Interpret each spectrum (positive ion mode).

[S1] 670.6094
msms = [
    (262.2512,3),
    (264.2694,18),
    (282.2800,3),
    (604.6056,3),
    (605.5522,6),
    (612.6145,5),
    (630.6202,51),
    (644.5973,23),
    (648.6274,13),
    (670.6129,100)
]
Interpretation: Assigned ions: 604.6056 C40H78NO2+, 282.2800 C18H36NO+, 264.2694 C18H34N+. A weak lead: Cer 42:2;O2, C42H81NO3, [M+Na]+. Retention 8.5 min.

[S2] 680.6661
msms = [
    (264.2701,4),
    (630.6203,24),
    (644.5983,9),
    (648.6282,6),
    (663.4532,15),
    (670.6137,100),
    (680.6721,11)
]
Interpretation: Likely inorganic or metal-containing ion. Retention 8.5 min.

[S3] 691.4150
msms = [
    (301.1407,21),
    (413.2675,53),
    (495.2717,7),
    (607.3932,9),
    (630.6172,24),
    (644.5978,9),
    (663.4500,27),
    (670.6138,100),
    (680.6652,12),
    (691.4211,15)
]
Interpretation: Tentative composition C40H60NaO8+. A better scan would help confirm this. Much of the strong signal is not assigned to this ion. Retention 8.5 min.

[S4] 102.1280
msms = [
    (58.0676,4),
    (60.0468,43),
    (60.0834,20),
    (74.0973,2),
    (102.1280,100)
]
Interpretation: Tentative composition C6H16N+. Retention 8.5 min.

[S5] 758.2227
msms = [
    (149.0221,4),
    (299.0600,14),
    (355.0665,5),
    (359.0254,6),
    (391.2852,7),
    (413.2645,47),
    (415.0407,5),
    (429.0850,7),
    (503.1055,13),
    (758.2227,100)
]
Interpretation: Likely siloxane background ion. A better scan would help confirm this. Retention 8.6 min.

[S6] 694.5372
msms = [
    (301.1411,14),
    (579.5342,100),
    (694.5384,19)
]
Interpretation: Ion formula C37H77NO8P+; adduct and structure open. Retention 8.6 min.

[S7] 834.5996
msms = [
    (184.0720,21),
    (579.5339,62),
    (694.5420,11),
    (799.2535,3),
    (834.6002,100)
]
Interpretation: Likely the lipid PC 40:6 (C48H84NO8P, [M+H]+). A better scan would help confirm this. Retention 8.6 min.

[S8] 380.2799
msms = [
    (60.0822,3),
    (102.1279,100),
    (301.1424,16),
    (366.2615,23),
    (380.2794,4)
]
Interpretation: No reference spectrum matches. Tentative formulas, best first: C22H38NO4+ 0.66. If right, neutral C22H37NO4, [M+H]+. Under C22H38NO4+: main product ions: 366.2615 C21H36NO4+, 102.1279 C6H16N+. Retention 8.8 min.

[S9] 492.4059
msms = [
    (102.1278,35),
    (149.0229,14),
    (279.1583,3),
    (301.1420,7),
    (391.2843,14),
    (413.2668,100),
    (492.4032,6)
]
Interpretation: Tentative composition C30H54NO4+. A better scan would help confirm this. Much of the strong signal is not assigned to this ion. Retention 8.8 min.

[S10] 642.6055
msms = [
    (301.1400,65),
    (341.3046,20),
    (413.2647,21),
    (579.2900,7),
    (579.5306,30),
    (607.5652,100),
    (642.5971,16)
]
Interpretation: Assigned ions: 607.5652 C39H75O4+, 579.5306 C37H71O4+, 341.3046 C21H41O3+. Tentative composition C39H80NO5+. Retention 8.9 min.

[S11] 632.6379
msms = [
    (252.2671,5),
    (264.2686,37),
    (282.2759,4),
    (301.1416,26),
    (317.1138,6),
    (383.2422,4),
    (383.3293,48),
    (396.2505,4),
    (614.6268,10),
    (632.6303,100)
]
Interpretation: Fragments: 614.6268 C42H80NO+, 264.2686 C18H34N+. Tentative composition C42H82NO2+. Retention 8.9 min.

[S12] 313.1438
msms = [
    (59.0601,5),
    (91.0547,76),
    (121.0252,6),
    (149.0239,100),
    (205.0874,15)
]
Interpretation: Main product ions: 149.0239 C8H5O3+, 91.0547 C7H7+. Likely Benzyl butyl phthalate, CCCCOC(=O)c1ccccc1C(=O)OCc1ccccc1 or a close isomer (C19H20O4, [M+H]+). Likely class: Benzene and substituted derivatives. Retention 9.0 min.
Candidates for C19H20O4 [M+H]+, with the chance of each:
  Benzyl butyl phthalate, CCCCOC(=O)c1ccccc1C(=O)OCc1ccccc1: 0.45
  none of these: 0.55

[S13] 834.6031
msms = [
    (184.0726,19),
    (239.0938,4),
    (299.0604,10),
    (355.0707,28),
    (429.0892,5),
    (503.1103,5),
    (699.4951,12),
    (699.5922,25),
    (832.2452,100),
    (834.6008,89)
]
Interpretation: Fragment formulas: 699.5922 C45H79O5+, 699.4951 C39H72O8P+, 355.0707 C19H16O5P+, 184.0726 C5H15NO4P+. Tentative composition C48H85NO8P+. Retention 9.0 min.

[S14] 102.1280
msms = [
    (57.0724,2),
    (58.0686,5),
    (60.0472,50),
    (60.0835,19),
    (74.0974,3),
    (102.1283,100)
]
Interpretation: Tentative composition C6H16N+. Retention 9.0 min.

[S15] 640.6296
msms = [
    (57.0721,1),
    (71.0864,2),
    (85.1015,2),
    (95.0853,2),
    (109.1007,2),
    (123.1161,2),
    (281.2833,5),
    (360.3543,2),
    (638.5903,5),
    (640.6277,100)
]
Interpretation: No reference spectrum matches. No formula scored well. By mass alone: 95.0853 C7H11+, 85.1015 C6H13+, 71.0864 C5H11+. Retention 9.1 min.

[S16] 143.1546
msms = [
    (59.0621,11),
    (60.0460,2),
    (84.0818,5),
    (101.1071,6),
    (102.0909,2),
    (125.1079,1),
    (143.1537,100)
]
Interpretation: Assigned ions: 101.1071 C5H13N2+, 84.0818 C5H10N+. Likely formula C8H18N2 ([M+H]+, ion C8H19N2+). Retention 9.6 min.

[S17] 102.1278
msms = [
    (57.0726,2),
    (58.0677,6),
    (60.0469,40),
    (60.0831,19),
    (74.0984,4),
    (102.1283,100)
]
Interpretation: Tentative composition C6H16N+. Retention 9.6 min.

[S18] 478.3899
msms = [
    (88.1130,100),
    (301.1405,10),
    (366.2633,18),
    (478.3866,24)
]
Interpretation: Fragment formulas: 366.2633 C21H36NO4+, 88.1130 C5H14N+. Tentative composition C29H52NO4+. Likely class: Steroids and steroid derivatives. Retention 9.7 min.

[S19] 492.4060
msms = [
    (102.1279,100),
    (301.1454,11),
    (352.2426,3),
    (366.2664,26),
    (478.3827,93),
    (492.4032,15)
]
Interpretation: Tentative composition C30H54NO4+. A better scan would help confirm this. Retention 9.7 min.

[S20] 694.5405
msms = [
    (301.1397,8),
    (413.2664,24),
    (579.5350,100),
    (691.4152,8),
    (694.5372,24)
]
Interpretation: Ion formula C37H77NO8P+; adduct and structure open. Retention 9.7 min.

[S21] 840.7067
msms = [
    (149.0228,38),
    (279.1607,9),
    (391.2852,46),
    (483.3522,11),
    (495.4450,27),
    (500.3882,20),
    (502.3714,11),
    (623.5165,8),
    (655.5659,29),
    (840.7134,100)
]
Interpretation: Peaks explained: 655.5659 C43H75O4+, 391.2852 C24H39O4+, 149.0228 C8H5O3+. Tentative composition C53H94NO6+. Likely class: Glycerolipids. Retention 9.7 min.

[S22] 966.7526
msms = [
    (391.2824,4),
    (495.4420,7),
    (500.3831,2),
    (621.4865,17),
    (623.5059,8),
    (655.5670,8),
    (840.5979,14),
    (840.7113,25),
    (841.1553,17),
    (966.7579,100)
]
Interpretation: Fragments: 840.7113 C53H94NO6+, 621.4865 C41H65O4+. Tentative composition C63H100NO6+. Retention 9.7 min.

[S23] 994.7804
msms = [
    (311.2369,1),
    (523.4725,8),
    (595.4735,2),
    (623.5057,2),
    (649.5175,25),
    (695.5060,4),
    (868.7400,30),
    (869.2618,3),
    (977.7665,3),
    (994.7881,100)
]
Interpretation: Fragment formulas: 977.7665 C65H101O6+, 695.5060 C47H67O4+, 649.5175 C43H69O4+, 623.5057 C41H67O4+, 595.4735 C39H63O4+, 311.2369 C22H31O+. Tentative composition C65H104NO6+. Likely class: Glycerolipids. Retention 10.0 min.

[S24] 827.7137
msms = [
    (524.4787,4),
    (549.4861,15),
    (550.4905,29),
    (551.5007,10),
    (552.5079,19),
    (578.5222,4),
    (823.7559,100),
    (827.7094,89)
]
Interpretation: Tentative composition C51H96NaO6+. Retention 10.3 min.

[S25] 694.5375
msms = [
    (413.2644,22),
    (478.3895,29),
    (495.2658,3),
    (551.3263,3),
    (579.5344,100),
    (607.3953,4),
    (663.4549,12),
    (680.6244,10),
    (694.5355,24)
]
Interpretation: Ion formula C37H77NO8P+; adduct and structure open. Retention 10.8 min.

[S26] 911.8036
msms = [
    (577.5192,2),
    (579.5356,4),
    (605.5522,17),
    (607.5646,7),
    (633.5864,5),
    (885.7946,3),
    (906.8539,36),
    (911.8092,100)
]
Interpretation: Ion formula C57H108NaO6+; adduct and structure open. This ion alone may not settle the call. Retention 11.0 min.

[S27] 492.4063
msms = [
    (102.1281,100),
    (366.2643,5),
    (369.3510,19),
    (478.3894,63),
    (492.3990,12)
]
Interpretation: Peaks explained: 478.3894 C29H52NO4+, 369.3510 C27H45+, 102.1281 C6H16N+. Tentative composition C30H54NO4+. Retention 11.1 min.

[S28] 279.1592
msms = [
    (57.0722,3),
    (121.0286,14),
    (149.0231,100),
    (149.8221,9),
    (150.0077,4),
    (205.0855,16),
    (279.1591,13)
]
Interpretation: Fragment formulas: 205.0855 C12H13O3+, 149.0231 C8H5O3+, 121.0286 C7H5O2+. Likely Dibutyl phthalate, CCCCOC(=O)c1ccccc1C(=O)OCCCC or a close isomer (C16H22O4, [M+H]+). Likely class: Benzene and substituted derivatives. Retention 11.2 min.
Candidates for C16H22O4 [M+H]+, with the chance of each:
  Dibutyl phthalate, CCCCOC(=O)c1ccccc1C(=O)OCCCC: 0.79
  Diisobutyl phthalate, CC(C)COC(=O)c1ccccc1C(=O)OCC(C)C: 0.04
  none of these: 0.17

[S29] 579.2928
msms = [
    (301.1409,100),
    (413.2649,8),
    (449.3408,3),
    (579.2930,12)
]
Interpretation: Fragment formulas: 413.2649 C24H38NaO4+, 301.1409 C16H22NaO4+. Tentative composition C32H44NaO8+. Retention 11.2 min.

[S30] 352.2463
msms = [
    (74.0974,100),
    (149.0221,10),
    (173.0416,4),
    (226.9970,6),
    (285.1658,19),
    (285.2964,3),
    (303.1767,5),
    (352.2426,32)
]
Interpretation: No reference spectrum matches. Tentative formulas, best first: C20H34NO4+ 0.21. By mass alone: 74.0974 C4H12N+. Retention 11.3 min.

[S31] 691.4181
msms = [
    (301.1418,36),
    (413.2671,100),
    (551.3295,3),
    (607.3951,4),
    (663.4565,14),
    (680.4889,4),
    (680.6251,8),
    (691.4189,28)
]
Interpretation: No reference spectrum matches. Tentative formulas, best first: C40H60NaO8+ 0.09. Retention 11.7 min.

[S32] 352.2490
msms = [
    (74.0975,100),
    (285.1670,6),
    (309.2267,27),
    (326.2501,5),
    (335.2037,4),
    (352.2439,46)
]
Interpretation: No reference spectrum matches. Tentative formulas, best first: C20H34NO4+ 0.63. By mass alone: 74.0975 C4H12N+. Retention 11.8 min.

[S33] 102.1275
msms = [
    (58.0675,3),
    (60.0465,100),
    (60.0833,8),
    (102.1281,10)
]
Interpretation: Tentative composition C6H16N+. Much of the strong signal is not assigned to this ion. Retention 12.9 min.

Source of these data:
Source: Mus musculus
Material: retinal tissue
Time: 1 year old
Genotype: ABCA1/ABCG1 double knockout, RPE specific (Tyrosinase Cre)
Method: QTOF positive mode
Sex: male
Dataset: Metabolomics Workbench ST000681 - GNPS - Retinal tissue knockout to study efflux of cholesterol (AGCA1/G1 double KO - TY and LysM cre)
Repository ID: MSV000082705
